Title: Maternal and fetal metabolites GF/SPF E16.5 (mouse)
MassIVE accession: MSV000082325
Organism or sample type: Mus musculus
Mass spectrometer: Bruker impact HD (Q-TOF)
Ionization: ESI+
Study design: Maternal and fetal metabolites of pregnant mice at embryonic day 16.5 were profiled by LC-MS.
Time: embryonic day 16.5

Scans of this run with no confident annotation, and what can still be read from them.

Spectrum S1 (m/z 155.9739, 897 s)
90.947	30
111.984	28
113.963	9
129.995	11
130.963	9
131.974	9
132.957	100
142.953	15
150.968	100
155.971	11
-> Likely inorganic or metal-containing ion.

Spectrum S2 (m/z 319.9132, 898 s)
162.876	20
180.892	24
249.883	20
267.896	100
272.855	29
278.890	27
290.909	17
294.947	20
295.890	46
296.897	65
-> Likely inorganic or metal-containing ion.

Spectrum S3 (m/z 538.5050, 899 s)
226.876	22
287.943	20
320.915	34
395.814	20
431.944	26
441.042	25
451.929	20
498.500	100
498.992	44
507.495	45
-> Likely inorganic or metal-containing ion.

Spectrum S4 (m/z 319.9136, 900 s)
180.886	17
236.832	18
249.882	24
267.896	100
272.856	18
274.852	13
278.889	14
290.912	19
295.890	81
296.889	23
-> Likely inorganic or metal-containing ion.

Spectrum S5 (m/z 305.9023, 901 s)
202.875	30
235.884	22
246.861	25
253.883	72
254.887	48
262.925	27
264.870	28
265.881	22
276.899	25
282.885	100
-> Likely inorganic or metal-containing ion.

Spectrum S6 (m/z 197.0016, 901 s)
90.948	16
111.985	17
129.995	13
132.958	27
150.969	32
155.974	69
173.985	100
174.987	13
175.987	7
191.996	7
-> Likely inorganic or metal-containing ion.
